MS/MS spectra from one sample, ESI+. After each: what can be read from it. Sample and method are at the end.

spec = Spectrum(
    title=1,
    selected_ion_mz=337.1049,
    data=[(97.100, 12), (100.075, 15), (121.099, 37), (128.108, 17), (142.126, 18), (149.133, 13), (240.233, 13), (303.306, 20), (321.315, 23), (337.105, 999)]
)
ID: Ion formula probably C18H18NaO5+. RT = 505 s

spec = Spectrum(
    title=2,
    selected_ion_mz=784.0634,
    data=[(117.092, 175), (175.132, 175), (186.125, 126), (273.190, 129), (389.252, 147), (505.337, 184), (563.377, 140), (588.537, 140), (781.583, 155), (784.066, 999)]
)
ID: Fragments with one fitting formula: 117.092 C6H13O2+. RT = 516 s

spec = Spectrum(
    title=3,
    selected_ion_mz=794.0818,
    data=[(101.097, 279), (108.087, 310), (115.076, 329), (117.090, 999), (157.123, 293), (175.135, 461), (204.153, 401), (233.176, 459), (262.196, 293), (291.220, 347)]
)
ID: Fragments with one fitting formula: 115.076 C6H11O2+. RT = 526 s

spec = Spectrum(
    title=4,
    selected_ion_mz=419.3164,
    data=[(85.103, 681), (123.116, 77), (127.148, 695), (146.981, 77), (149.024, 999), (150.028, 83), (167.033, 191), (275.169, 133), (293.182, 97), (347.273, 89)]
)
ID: Ion C26H43O4+, likely [M+H]+ of C26H42O4; structure open. Likely class: Benzene and substituted derivatives. A better scan would help confirm this. Estimated probability 0.81. RT = 521 s.
Peaks: 123.116 C9H15+ | 127.148 C9H19+ | 149.024 C8H5O3+ | 167.033 C8H7O4+ | 347.273 C26H35+ loss of H8O4
Structure candidates for C26H42O4 [M+H]+, most likely first: Diisononyl phthalate, CC(C)CCCCCCOC(=O)c1ccccc1C(=O)OCCCCCCC(C)C, p=0.23 | bis(4,5-dimethylheptyl) benzene-1,2-dicarboxylate, CCC(C)C(C)CCCOC(=O)c1ccccc1C(=O)OCCCC(C)C(C)CC, p=0.04 | CCCC(C)(C)CCCOC(=O)c1ccccc1C(=O)OCCCC(C)CC(C)C, p=0.03 | Bis(3,5,5-trimethylhexyl) phthalate, CC(CCOC(=O)c1ccccc1C(=O)OCCC(C)CC(C)(C)C)CC(C)(C)C, p=0.03 | something else, p=0.67

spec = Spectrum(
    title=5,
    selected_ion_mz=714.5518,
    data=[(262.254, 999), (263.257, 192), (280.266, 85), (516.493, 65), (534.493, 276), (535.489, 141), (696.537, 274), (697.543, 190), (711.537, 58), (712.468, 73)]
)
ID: The ion is C40H76NO9+. A better scan would help confirm this. RT = 511 s

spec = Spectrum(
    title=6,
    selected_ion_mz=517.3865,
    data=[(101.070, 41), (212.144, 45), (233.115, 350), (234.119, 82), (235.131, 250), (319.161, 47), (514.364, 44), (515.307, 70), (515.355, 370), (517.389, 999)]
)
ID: The ion is C30H54NaO5+. A better scan would help confirm this. RT = 528 s

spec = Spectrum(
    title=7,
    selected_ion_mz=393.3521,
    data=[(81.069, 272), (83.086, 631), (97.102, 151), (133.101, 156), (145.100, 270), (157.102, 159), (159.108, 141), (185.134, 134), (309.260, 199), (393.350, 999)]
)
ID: Ion formula probably C29H45+. RT = 495 s

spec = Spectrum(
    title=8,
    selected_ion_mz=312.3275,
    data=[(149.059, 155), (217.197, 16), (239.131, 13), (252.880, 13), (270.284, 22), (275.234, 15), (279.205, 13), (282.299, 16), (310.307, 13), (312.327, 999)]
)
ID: Ion formula probably C20H42NO+. A better scan would help confirm this. RT = 530 s

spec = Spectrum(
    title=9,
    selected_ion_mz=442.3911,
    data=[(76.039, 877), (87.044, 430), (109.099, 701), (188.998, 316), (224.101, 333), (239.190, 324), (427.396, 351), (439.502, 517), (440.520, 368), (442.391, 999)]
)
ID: Ion formula probably C26H52NO4+. A better scan would help confirm this. Much of the strong signal is not assigned to this ion. RT = 519 s

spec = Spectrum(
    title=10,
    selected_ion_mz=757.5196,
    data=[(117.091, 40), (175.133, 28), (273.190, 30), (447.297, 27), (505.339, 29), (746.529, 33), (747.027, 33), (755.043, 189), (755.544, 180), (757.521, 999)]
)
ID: Ion formula probably C41H75NO9P+. The selected precursor is its M+1 isotope peak. RT = 506 s

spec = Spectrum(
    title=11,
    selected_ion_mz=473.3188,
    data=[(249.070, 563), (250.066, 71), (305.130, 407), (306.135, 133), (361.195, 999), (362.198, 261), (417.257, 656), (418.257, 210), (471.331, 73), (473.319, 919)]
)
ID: Mass differences fit C4H8 to 417.257. Ranked ion formulas (unconfirmed): C28H45N2O2S+ 0.16. RT = 502 s

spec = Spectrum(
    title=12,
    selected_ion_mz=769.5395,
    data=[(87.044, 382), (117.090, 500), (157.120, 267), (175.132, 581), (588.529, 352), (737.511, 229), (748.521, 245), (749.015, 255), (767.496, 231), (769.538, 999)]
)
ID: Mass differences fit CH4O to 737.511. Fragments with one fitting formula: 87.044 C4H7O2+. RT = 522 s

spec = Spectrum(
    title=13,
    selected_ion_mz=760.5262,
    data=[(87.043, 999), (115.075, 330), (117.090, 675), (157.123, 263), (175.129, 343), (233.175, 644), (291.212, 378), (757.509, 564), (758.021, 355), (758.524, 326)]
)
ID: Fragments with one fitting formula: 157.123 C9H17O2+, 87.043 C4H7O2+. RT = 521 s

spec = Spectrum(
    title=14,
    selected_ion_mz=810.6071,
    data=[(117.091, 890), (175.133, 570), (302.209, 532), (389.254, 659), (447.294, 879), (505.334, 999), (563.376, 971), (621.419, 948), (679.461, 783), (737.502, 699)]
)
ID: Fragments with one fitting formula: 117.091 C6H13O2+. RT = 529 s

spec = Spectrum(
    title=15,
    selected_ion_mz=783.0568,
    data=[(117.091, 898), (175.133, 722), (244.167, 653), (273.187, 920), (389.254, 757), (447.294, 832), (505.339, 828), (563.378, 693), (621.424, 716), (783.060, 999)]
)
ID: Unknown. RT = 519 s

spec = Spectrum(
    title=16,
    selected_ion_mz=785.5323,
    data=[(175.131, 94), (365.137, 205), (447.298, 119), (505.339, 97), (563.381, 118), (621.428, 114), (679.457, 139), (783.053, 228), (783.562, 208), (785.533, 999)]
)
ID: No annotation. RT = 521 s

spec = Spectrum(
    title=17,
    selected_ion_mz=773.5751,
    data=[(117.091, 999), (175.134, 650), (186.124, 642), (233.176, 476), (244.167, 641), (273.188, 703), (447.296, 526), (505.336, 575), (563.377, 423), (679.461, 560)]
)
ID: Unknown. RT = 516 s

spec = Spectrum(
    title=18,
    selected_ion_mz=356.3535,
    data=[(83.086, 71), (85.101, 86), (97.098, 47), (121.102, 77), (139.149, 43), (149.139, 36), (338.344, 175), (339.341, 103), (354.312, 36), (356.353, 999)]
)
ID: The ion is C22H46NO2+. A better scan would help confirm this. RT = 503 s

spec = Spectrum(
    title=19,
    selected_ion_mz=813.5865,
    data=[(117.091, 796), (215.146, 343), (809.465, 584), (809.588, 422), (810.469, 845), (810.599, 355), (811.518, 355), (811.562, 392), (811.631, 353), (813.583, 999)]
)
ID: Fragments with one fitting formula: 117.091 C6H13O2+. RT = 523 s

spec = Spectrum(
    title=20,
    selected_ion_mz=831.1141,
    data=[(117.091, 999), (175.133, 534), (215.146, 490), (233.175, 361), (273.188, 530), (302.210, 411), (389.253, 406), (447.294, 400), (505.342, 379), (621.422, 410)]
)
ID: Unknown. RT = 537 s

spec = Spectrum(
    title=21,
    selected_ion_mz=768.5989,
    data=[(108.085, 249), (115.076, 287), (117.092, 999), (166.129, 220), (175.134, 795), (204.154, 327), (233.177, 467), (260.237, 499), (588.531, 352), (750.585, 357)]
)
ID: Tentatively the lipid HexCer 38:3;O3 (C44H81NO9, [M+H]+). Estimated probability 0.75. RT = 515 s.
Peaks: 115.076 C6H11O2+ | 117.092 C6H13O2+ | 175.134 C12H17N+• | 233.177 C15H23NO+• | 260.237 C18H30N+ | 750.585 C44H80NO8+ loss of H2O

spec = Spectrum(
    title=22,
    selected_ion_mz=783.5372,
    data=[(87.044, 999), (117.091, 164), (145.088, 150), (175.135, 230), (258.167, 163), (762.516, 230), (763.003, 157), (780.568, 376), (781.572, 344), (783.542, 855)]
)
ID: Fragments with one fitting formula: 117.091 C6H13O2+, 87.044 C4H7O2+. RT = 534 s

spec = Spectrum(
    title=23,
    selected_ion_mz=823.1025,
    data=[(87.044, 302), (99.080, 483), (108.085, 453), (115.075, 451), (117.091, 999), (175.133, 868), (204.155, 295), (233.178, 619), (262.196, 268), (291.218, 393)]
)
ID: Fragments with one fitting formula: 117.091 C6H13O2+, 87.044 C4H7O2+. RT = 537 s

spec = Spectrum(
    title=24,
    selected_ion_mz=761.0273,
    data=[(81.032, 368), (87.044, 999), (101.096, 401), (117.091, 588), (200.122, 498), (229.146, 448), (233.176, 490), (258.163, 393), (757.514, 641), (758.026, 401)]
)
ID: Fragments with one fitting formula: 87.044 C4H7O2+. RT = 522 s

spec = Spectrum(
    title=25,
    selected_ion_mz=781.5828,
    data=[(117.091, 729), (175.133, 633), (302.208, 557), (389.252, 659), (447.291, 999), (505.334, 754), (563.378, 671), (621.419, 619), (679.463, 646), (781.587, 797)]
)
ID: Not annotated. RT = 518 s

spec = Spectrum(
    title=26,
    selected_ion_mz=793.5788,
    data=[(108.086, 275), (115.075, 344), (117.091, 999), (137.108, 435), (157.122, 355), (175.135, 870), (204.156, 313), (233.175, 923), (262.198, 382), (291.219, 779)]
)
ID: Fragments with one fitting formula: 157.122 C9H17O2+, 117.091 C6H13O2+. RT = 525 s

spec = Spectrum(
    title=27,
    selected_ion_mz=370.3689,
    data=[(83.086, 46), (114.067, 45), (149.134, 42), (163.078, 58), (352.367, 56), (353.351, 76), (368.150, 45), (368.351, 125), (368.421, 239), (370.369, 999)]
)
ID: Ion formula probably C23H48NO2+. A better scan would help confirm this. RT = 521 s

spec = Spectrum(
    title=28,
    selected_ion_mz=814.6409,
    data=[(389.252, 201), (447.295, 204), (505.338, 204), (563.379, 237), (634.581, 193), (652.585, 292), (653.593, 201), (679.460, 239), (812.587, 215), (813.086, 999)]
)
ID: Ion formula probably C46H88NO10+. RT = 532 s

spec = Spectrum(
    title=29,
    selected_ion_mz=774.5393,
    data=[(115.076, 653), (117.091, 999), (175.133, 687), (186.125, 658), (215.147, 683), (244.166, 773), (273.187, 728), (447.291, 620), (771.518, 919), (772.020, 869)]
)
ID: Fragments with one fitting formula: 117.091 C6H13O2+, 115.076 C6H11O2+. RT = 520 s

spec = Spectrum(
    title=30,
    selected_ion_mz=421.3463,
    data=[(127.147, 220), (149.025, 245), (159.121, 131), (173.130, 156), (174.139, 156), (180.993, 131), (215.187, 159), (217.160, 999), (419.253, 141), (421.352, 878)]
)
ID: Ranked ion formulas (unconfirmed): C30H45O+ 0.58. Under C30H45O+: peaks explained: 217.160 C15H21O+, 127.147 C9H19+. RT = 519 s

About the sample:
Sample origin: Homo sapiens
Mass spectrometer: maXis
Material: feces
Dataset: Danone fermentation study
MassIVE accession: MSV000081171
